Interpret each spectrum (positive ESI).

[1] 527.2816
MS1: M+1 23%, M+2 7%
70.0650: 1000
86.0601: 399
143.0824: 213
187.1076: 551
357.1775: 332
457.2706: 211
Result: C23H39N6O8+; most likely C23H38N6O8 as [M+H]+. No structure assigned. A better scan would help confirm this. RT = 8.2 min CE 50.
Peak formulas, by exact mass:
  357.1775 C15H25N4O6+
  187.1076 C8H15N2O3+
  86.0601 C4H8NO+
  70.0650 C4H8N+

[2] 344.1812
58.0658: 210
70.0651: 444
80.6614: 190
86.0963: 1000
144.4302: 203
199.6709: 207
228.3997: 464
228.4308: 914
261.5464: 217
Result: Best ion formula, uncertain: C15H26N3O6+. Some main peaks are unassigned, so the spectrum may be mixed. The spectrum may be mixed. RT = 8.2 min CE 50.

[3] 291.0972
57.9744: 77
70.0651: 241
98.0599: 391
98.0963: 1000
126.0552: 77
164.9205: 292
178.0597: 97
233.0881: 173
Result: The ion is C14H15N2O5+. A better scan would help confirm this. The spectrum may be mixed. RT = 8.2 min CE 50.

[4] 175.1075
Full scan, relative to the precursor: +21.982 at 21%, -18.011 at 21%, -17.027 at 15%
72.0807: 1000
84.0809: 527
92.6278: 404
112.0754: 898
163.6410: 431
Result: C7H15N2O3+; most likely C7H14N2O3 as [M+H]+. No structure assigned. Likely class: Carboxylic acids and derivatives. RT = 8.2 min CE 50.
Peak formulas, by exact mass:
  112.0754 C6H10NO+ loss of CH5NO2
  84.0809 C5H10N+ loss of C2H5NO3
  72.0807 C4H10N+

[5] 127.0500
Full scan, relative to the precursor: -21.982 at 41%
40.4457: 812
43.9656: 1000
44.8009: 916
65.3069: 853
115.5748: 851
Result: The ion is C5H7N2O2+. A better scan would help confirm this. Some main peaks are unassigned, so the spectrum may be mixed. RT = 8.2 min CE 50.

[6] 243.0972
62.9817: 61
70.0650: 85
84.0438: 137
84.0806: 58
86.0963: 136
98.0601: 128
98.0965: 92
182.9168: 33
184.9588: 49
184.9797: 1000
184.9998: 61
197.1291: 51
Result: Small ions: 98.0965 C6H12N+, 98.0601 C5H8NO+, 86.0963 C5H12N+, 84.0806 C5H10N+, 70.0650 C4H8N+. No confident formula. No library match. The spectrum may be mixed. RT = 8.2 min CE 50.

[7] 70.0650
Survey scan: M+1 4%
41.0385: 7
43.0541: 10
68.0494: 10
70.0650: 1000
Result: The ion is C4H8N+. May be an in-source fragment. RT = 8.2 min CE 50.
Peak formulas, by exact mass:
  70.0650 C4H8N+ precursor
  43.0541 C3H7+ loss of HCN
  41.0385 C3H5+ loss of CH3N

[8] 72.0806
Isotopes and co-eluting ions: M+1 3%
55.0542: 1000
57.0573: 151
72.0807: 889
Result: The ion is C4H10N+. May be an in-source fragment. RT = 8.2 min CE 50.
Peak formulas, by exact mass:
  72.0807 C4H10N+ precursor
  55.0542 C4H7+ loss of NH3

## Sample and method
Species: Escherichia coli
Mass spectrometer: Thermo Orbitrap Exploris 240
Sample metadata: time: 4 h; strain: clinical isolate; material: culture supernatant; dose: 4x MIC
Title: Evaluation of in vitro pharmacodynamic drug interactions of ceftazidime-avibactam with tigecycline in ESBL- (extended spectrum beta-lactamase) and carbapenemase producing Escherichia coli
